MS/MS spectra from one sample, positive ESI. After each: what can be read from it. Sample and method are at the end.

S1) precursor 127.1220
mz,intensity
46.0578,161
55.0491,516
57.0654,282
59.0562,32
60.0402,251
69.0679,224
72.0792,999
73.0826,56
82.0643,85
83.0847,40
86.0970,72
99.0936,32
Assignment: Best ion formula, uncertain: C7H15N2+. A better scan would help confirm this. Some main peaks are unassigned, so the spectrum may be mixed. RT = 866 s

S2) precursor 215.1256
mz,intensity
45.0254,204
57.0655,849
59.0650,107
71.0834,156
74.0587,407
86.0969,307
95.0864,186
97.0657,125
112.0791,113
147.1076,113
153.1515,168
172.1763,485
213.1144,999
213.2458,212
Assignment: No confident formula. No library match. RT = 782 s

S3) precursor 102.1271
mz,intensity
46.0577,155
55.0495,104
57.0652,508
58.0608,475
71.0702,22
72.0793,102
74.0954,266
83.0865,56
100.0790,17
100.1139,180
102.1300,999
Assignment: Neutral losses: C2H4 to 74.0954. No confident formula. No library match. RT = 832 s

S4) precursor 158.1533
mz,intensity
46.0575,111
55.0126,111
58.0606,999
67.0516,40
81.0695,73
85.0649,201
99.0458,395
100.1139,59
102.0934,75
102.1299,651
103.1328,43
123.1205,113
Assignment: Best ion formula, uncertain: C9H20NO+. A better scan would help confirm this. RT = 784 s

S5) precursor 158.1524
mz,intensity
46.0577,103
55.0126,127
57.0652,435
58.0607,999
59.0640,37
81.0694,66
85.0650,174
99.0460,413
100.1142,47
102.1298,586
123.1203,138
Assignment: Best ion formula, uncertain: C9H20NO+. A better scan would help confirm this. Some main peaks are unassigned, so the spectrum may be mixed. RT = 829 s

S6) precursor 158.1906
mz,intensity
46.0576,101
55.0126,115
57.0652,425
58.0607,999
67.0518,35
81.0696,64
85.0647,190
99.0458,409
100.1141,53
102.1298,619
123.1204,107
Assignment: Neutral losses: C4H8 to 102.1298. No confident formula. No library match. RT = 826 s

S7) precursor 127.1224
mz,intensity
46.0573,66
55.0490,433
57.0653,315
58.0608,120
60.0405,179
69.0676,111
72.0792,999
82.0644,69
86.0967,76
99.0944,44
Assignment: Best ion formula, uncertain: C7H15N2+. A better scan would help confirm this. Some main peaks are unassigned, so the spectrum may be mixed. RT = 767 s

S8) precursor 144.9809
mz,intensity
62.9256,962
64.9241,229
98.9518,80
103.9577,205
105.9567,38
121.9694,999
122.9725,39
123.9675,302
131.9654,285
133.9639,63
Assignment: Likely inorganic or metal-containing ion. RT = 766 s

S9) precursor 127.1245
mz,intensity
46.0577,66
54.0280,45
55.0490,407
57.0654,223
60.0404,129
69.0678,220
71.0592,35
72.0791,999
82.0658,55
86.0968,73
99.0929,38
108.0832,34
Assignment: No confident formula. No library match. RT = 863 s

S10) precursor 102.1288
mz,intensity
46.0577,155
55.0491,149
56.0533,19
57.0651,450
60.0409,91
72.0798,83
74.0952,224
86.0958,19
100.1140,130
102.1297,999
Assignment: No confident formula. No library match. RT = 820 s

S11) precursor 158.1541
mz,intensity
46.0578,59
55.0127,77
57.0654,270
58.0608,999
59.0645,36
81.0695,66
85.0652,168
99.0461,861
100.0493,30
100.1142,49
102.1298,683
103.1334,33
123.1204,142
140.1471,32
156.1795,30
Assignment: Best ion formula, uncertain: C9H20NO+. A better scan would help confirm this. RT = 852 s

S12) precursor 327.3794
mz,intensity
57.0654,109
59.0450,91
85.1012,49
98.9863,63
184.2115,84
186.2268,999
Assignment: Best ion formula, uncertain: C22H48N+. The selected precursor is its M+1 isotope peak. RT = 861 s

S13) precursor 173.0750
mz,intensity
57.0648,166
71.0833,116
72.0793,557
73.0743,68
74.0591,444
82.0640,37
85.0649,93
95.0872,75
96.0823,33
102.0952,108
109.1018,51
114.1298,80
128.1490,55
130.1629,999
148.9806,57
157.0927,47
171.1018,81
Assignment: No confident formula. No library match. RT = 877 s

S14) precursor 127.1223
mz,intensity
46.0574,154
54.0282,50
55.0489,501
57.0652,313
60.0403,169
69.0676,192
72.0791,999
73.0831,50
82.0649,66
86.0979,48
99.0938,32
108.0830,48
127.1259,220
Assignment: Best ion formula, uncertain: C7H15N2+. A better scan would help confirm this. Some main peaks are unassigned, so the spectrum may be mixed. RT = 789 s

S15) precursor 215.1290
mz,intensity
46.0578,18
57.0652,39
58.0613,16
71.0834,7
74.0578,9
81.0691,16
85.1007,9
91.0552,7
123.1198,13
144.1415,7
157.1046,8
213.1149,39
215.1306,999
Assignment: No confident formula. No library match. RT = 808 s

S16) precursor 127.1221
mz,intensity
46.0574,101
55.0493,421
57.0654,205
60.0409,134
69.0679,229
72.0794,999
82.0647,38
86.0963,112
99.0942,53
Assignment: Best ion formula, uncertain: C7H15N2+. A better scan would help confirm this. RT = 834 s

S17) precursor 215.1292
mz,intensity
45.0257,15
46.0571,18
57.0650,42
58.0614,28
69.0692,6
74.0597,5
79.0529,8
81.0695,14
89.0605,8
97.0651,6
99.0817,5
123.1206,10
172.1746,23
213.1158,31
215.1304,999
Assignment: No confident formula. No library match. RT = 874 s

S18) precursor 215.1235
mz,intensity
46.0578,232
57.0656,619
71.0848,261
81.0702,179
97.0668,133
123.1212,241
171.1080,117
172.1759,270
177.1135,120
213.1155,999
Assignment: No confident formula. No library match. RT = 882 s

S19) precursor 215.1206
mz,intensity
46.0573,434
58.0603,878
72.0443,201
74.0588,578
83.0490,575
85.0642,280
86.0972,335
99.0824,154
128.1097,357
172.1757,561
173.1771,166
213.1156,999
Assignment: No confident formula. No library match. RT = 813 s

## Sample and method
Organism or sample type: Taonia atomaria
Acquired on: LCMS-qTOF
Preparation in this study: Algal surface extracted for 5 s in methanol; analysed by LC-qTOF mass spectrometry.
Extract: methanol, 5 s surface dip
Material: algal surface extract
Dataset: Taonia atomaria EMPREINTES project
